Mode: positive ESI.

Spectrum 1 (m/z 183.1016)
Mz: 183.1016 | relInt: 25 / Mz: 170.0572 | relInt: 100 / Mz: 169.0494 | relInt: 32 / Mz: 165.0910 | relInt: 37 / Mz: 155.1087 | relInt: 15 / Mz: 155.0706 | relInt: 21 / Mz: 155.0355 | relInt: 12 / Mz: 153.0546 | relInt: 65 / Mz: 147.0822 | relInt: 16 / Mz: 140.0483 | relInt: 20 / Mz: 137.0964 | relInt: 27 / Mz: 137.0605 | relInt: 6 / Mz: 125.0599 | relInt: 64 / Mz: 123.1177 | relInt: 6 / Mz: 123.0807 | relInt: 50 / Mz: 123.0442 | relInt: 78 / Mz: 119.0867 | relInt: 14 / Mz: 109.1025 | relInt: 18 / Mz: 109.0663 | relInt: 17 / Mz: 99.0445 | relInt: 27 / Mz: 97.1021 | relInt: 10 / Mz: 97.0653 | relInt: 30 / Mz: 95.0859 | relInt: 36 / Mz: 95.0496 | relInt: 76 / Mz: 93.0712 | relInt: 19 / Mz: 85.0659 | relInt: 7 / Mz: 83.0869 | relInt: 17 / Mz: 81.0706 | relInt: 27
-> Ion C10H15O3+, likely [M+H]+ of C10H14O3; structure open. Confidence 0.85. Elutes at 27 s.
Peaks: 81.0706 C6H9+; 85.0659 C5H9O+; 95.0496 C6H7O+; 95.0859 C7H11+; 97.0653 C6H9O+; 97.1021 C7H13+; 99.0445 C5H7O2+; 119.0867 C9H11+; 123.0442 C7H7O2+; 125.0599 C7H9O2+; 137.0605 C8H9O2+; 137.0964 C9H13O+; 153.0546 C8H9O3+; 155.0706 C8H11O3+; 165.0910 C10H13O2+; 183.1016 precursor

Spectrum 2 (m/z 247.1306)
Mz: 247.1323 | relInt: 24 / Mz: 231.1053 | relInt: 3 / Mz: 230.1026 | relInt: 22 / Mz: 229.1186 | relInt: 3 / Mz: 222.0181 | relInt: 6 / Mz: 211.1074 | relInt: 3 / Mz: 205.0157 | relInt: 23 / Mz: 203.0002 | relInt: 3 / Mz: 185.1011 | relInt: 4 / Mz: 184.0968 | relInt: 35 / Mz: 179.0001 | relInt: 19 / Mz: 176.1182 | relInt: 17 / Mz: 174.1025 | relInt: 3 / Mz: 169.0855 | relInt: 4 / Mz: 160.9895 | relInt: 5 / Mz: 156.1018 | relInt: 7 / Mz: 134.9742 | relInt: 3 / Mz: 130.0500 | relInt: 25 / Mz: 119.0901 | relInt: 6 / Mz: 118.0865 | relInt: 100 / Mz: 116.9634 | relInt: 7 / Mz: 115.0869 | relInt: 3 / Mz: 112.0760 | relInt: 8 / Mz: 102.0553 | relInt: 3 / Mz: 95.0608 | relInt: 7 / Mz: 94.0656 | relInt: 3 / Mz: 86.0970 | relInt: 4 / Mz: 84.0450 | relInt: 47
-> Small ions: 156.1018 C8H14NO2+, 130.0500 C5H8NO3+, 118.0865 C5H12NO2+, 112.0760 C6H10NO+, 95.0608 C5H7N2+, 84.0450 C4H6NO+. Formula: undetermined. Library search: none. Elutes at 31 s.

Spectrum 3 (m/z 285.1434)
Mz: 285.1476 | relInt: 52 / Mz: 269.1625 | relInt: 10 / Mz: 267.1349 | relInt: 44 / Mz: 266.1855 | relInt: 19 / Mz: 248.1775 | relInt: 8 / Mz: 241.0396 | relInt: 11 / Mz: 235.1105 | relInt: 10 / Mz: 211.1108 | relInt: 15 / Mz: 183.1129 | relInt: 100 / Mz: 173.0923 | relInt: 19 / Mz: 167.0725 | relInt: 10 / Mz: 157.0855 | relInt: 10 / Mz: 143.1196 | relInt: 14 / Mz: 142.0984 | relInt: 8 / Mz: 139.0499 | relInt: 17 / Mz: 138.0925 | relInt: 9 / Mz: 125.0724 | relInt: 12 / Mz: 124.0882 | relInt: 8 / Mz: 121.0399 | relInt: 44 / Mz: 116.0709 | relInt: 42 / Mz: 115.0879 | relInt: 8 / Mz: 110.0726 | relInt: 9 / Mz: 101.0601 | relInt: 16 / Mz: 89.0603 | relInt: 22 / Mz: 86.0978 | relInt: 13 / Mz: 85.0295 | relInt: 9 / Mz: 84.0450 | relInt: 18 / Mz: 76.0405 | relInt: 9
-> Small ions: 173.0923 C7H13N2O3+, 139.0499 C6H7N2O2+, 116.0709 C5H10NO2+, 101.0601 C5H9O2+, 89.0603 C4H9O2+, 84.0450 C4H6NO+. Formula: undetermined. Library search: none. Elutes at 41 s.

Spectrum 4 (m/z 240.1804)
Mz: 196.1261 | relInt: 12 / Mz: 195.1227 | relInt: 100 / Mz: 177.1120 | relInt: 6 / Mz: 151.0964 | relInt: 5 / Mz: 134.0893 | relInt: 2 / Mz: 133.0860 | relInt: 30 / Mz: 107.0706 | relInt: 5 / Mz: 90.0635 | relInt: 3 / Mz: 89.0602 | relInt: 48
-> [M+NH4]+ of C10H22O5, probably 3,6,9,12-Tetraoxatetradecan-1-ol, CCOCCOCCOCCOCCO. Confidence 0.73. Elutes at 37 s.
Peaks: 89.0602 C4H9O2+; 107.0706 C4H11O3+ (piece *OCCOCCO); 151.0964 C6H15O4+ (piece *OCCOCCOCCO); 177.1120 C8H17O4+; 195.1227 C8H19O5+
Candidates for C10H22O5 [M+NH4]+, with the chance of each: 73% 3,6,9,12-Tetraoxatetradecan-1-ol, CCOCCOCCOCCOCCO; 27% none of these

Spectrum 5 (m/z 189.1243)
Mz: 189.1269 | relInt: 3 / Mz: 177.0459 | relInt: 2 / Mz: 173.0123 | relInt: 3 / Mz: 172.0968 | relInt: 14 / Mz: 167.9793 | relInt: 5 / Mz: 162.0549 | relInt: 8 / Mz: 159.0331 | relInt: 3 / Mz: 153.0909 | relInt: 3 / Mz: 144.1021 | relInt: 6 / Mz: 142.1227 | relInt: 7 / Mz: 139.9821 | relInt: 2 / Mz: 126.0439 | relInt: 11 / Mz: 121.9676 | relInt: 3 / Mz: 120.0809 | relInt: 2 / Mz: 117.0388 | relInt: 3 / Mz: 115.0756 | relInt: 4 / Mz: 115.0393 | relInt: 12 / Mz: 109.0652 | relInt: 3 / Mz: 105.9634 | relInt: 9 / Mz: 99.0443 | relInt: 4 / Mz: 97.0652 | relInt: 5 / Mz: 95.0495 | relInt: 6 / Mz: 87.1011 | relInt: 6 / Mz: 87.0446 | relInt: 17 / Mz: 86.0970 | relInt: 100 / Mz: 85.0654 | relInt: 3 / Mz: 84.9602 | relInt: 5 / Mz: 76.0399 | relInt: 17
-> Ion C8H17N2O3+, likely [M+H]+ of C8H16N2O3; structure open. A better scan would help confirm this. Confidence 0.79. Elutes at 32 s.
Peaks: 76.0399 C2H6NO2+; 86.0970 C5H12N+; 87.0446 C4H7O2+; 95.0495 C6H7O+; 97.0652 C6H9O+; 115.0393 C5H7O3+; 144.1021 C7H14NO2+; 172.0968 C8H14NO3+

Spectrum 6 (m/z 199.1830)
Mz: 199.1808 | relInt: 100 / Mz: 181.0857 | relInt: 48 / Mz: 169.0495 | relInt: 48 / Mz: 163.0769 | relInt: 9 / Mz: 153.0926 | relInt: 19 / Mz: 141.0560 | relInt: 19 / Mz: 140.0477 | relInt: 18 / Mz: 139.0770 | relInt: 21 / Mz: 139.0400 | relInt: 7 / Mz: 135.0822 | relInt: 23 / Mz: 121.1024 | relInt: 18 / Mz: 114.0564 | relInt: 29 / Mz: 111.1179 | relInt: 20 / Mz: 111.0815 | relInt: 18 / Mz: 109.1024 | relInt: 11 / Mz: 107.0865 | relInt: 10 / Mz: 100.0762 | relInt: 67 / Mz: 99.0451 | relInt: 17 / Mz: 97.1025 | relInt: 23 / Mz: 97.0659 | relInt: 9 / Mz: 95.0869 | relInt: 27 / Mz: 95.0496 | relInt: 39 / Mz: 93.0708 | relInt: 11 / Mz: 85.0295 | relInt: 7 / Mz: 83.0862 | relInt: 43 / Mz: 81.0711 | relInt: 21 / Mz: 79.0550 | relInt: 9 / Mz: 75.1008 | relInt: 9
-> Small ions: 83.0862 C6H11+. Formula: undetermined. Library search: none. Elutes at 25 s.

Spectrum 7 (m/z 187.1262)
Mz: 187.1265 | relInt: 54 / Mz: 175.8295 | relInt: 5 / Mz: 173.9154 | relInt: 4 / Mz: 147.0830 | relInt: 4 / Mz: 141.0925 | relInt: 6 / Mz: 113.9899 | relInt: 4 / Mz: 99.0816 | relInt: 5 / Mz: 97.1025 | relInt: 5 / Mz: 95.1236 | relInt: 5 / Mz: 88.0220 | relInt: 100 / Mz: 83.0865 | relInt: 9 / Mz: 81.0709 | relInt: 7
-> Tentatively 3-cyclohexyl-1,1-dimethylthiourea, CN(C)C(=S)NC1CCCCC1 (C9H18N2S, [M+H]+). Confidence 0.63. Elutes at 26 s.
Peaks: 81.0709 C6H9+; 83.0865 C6H11+; 88.0220 C3H6NS+; 187.1265 precursor
Candidates for C9H18N2S [M+H]+, with the chance of each: 63% 3-cyclohexyl-1,1-dimethylthiourea, CN(C)C(=S)NC1CCCCC1; 37% none of these

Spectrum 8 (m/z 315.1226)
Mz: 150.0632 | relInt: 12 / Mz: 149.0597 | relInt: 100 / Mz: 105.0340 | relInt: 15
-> [M+H]+ of C18H18O5; probably Diethylene glycol dibenzoate, O=C(OCCOCCOC(=O)c1ccccc1)c1ccccc1 or a near isomer. Confidence 0.89. Elutes at 25 s.
Peaks: 105.0340 C7H5O+; 149.0597 C9H9O2+
Candidates for C18H18O5 [M+H]+, with the chance of each: 42% Diethylene glycol dibenzoate, O=C(OCCOCCOC(=O)c1ccccc1)c1ccccc1; 58% none of these

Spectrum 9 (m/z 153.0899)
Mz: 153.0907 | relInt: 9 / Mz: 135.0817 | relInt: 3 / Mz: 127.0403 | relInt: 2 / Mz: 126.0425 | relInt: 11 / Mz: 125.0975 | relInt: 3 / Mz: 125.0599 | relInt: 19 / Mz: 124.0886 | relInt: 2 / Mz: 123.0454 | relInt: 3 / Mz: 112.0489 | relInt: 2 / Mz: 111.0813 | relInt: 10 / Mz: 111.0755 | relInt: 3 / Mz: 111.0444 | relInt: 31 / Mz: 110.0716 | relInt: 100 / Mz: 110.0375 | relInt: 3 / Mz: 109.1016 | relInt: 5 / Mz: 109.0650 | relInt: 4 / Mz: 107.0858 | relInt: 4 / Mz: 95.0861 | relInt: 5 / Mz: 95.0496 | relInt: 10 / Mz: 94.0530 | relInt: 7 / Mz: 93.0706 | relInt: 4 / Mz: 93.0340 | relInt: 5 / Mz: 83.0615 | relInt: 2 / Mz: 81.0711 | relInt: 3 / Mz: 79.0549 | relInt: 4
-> Ion C9H13O2+, likely [M+H]+ of C9H12O2; structure open. Elutes at 26 s.

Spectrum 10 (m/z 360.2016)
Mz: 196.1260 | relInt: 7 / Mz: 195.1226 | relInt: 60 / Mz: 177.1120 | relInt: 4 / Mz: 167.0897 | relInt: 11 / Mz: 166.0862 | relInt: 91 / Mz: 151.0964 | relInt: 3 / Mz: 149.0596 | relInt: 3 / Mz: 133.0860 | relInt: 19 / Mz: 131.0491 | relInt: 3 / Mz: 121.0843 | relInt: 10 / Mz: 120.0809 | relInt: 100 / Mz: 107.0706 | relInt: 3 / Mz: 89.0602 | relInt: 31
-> Tentative formulas, best first: C17H30NO7+ (81% of fragment height). Assuming C17H30NO7+: peaks explained: 195.1226 C8H19O5+, 177.1120 C8H17O4+, 166.0862 C9H12NO2+, 133.0860 C6H13O3+, 89.0602 C4H9O2+. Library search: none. Elutes at 33 s.

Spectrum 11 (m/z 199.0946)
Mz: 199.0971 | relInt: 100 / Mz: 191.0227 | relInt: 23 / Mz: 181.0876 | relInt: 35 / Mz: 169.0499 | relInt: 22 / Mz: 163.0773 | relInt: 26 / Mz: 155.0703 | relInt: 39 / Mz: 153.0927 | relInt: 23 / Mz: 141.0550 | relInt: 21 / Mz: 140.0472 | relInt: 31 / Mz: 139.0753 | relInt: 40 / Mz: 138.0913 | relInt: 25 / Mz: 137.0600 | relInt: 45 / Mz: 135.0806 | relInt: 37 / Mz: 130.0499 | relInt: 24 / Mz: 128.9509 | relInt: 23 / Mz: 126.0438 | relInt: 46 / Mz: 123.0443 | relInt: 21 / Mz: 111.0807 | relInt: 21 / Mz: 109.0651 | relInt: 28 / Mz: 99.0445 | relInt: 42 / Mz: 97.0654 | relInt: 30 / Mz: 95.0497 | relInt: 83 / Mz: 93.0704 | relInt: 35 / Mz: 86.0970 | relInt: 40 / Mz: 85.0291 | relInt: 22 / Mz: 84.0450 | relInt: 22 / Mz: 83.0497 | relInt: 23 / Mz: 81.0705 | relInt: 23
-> Small ions: 155.0703 C8H11O3+, 141.0550 C7H9O3+, 130.0499 C5H8NO3+, 123.0443 C7H7O2+. Formula: undetermined. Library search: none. Elutes at 35 s.

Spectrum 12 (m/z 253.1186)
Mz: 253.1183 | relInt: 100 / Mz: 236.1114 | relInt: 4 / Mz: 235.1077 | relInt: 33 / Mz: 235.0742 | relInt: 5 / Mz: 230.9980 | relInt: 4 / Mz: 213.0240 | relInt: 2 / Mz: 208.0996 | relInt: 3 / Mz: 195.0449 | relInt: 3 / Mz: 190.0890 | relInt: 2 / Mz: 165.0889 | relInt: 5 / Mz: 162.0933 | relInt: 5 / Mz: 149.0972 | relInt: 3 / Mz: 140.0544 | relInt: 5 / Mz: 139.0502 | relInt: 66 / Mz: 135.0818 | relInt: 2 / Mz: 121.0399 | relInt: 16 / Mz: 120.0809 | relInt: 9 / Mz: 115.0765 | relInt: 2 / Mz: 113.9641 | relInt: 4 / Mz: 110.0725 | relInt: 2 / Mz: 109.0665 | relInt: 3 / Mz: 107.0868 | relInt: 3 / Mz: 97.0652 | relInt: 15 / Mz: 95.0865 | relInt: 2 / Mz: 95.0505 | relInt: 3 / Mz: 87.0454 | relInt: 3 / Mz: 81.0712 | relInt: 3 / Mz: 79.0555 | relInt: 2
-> Ion formula probably C12H17N2O4+. Confidence 0.56. Elutes at 40 s.
Peaks: 97.0652 C6H9O+; 120.0809 C8H10N+; 121.0399 C6H5N2O+; 139.0502 C6H7N2O2+; 149.0972 C10H13O+; 235.1077 C12H15N2O3+; 253.1183 precursor

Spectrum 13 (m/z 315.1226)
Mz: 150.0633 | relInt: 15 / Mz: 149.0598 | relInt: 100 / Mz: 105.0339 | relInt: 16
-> [M+H]+ of C18H18O5; probably Diethylene glycol dibenzoate, O=C(OCCOCCOC(=O)c1ccccc1)c1ccccc1 or a near isomer. Confidence 0.89. Elutes at 30 s.
Peaks: 105.0339 C7H5O+; 149.0598 C9H9O2+
Candidates for C18H18O5 [M+H]+, with the chance of each: 42% Diethylene glycol dibenzoate, O=C(OCCOCCOC(=O)c1ccccc1)c1ccccc1; 58% none of these

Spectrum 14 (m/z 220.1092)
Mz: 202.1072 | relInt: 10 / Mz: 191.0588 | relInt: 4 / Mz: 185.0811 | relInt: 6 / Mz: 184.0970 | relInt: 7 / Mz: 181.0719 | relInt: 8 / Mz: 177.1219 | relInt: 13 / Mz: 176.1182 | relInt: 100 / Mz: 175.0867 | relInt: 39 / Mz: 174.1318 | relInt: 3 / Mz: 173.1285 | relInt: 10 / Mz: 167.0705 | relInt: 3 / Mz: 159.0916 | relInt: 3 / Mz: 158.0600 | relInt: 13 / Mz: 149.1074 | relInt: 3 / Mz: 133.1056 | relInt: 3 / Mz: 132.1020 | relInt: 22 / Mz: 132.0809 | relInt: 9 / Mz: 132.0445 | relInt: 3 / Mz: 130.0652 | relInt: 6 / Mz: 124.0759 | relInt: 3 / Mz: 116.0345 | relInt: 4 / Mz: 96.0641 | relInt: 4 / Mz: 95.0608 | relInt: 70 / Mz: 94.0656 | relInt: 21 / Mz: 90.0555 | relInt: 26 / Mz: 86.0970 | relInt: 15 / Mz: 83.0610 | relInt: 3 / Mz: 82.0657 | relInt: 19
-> Ion C11H14N3O2+, likely [M+H]+ of C11H13N3O2; structure open. Confidence 0.78. Elutes at 40 s.
Peaks: 82.0657 C5H8N+; 90.0555 C3H8NO2+; 94.0656 C6H8N+; 95.0608 C5H7N2+; 130.0652 C9H8N+; 132.0809 C9H10N+; 158.0600 C10H8NO+; 175.0867 C10H11N2O+; 176.1182 C10H14N3+

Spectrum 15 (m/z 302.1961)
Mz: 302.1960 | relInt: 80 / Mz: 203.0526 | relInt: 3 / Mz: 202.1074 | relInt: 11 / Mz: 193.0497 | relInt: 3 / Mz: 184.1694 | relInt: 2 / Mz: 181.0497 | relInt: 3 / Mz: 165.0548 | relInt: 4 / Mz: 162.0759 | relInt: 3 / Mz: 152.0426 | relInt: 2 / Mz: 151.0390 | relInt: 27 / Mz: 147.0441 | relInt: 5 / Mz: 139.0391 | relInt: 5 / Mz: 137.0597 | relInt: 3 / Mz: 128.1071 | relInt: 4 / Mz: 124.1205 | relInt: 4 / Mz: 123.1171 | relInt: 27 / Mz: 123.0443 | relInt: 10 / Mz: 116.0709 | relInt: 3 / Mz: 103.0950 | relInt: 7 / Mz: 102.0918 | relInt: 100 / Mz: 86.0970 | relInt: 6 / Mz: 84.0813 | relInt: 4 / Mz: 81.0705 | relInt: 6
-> Ion formula probably C15H28NO5+. Confidence 0.66. Elutes at 40 s.
Peaks: 81.0705 C6H9+; 84.0813 C5H10N+; 86.0970 C5H12N+; 102.0918 C5H12NO+; 123.0443 C7H7O2+; 123.1171 C9H15+; 128.1071 C7H14NO+; 139.0391 C7H7O3+; 147.0441 C9H7O2+; 151.0390 C8H7O3+; 202.1074 C9H16NO4+; 302.1960 precursor
Candidates for C15H27NO5 [M+H]+, with the chance of each: 41% CC1(C)CC(O)CC(C)(C)N1CCOC(=O)CCC(=O)O; 8% CC1(C)CC(OC(=O)CCC(=O)O)CC(C)(C)N1CCO; 51% none of these

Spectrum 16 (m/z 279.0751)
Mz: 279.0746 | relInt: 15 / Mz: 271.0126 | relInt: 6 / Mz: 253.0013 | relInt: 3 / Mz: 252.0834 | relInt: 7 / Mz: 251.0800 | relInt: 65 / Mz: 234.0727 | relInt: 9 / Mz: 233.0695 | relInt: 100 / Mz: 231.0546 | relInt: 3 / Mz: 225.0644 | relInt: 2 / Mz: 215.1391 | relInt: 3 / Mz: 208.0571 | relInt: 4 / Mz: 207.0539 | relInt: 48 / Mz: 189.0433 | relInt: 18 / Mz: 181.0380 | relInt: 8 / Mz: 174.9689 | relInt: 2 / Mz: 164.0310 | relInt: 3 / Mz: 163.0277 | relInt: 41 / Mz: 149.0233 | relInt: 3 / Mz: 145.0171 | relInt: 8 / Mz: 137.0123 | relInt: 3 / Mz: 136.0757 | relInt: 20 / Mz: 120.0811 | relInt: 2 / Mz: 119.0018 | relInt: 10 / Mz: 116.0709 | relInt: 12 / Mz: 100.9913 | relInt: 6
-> Likely metal adduct ion. Confidence 0.60. Elutes at 39 s.

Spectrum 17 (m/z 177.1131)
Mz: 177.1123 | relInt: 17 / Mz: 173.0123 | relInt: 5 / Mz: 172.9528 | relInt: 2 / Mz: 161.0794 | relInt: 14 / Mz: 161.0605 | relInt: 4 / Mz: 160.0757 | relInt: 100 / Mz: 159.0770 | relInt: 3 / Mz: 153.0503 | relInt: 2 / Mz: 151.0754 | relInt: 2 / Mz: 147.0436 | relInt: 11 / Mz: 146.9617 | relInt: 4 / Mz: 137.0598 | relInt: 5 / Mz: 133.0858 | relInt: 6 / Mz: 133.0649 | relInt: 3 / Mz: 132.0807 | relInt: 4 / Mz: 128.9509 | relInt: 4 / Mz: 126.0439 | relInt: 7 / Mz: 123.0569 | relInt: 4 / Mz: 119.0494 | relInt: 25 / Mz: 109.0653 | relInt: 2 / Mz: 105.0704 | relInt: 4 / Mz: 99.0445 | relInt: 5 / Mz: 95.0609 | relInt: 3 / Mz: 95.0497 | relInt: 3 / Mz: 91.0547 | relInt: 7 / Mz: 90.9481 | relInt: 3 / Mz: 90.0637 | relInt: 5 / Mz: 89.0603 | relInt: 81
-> The ion is C8H17O4+. A better scan would help confirm this. Some main peaks are unassigned, so the spectrum may be mixed. Elutes at 32 s.

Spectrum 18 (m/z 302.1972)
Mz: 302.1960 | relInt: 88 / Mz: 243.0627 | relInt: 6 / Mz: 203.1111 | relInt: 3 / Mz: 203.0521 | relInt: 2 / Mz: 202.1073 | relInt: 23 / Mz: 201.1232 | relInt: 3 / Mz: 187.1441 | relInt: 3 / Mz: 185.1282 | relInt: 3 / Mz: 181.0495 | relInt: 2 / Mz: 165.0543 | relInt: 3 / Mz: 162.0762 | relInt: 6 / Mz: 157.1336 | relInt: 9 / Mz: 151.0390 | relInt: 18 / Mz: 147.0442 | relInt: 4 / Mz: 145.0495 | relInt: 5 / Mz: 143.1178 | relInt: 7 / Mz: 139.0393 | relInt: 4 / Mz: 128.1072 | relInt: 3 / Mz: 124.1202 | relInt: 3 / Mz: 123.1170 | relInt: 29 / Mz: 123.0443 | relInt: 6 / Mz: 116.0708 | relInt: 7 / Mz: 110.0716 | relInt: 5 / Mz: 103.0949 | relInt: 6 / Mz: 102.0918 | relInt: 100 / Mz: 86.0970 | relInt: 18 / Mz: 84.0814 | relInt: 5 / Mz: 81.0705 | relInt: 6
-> Ion formula probably C15H28NO5+. Confidence 0.66. Elutes at 34 s.
Peaks: 81.0705 C6H9+; 84.0814 C5H10N+; 86.0970 C5H12N+; 102.0918 C5H12NO+; 116.0708 C5H10NO2+; 123.0443 C7H7O2+; 123.1170 C9H15+; 139.0393 C7H7O3+; 145.0495 C6H9O4+; 147.0442 C9H7O2+; 151.0390 C8H7O3+; 162.0762 C6H12NO4+; 202.1073 C9H16NO4+; 302.1960 precursor
Candidates for C15H27NO5 [M+H]+, with the chance of each: 41% CC1(C)CC(O)CC(C)(C)N1CCOC(=O)CCC(=O)O; 8% CC1(C)CC(OC(=O)CCC(=O)O)CC(C)(C)N1CCO; 51% none of these

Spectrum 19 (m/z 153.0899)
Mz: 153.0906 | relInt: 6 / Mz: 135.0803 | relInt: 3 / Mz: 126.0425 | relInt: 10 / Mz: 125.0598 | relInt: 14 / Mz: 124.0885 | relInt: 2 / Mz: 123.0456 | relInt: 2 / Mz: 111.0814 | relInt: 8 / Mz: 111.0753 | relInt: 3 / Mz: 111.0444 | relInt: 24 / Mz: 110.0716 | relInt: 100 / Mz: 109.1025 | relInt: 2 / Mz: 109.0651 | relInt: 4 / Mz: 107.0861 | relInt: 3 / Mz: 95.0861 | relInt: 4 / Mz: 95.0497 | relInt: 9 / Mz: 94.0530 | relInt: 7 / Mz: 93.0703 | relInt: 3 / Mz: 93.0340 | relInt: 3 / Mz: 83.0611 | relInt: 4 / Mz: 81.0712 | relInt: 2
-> Ion C9H13O2+, likely [M+H]+ of C9H12O2; structure open. Elutes at 21 s.

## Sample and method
Species: Homo sapiens
Acquired on: Q Exactive
Preparation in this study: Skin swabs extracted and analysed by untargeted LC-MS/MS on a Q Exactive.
Material: skin swab
Title: MS Person Group 2
Repository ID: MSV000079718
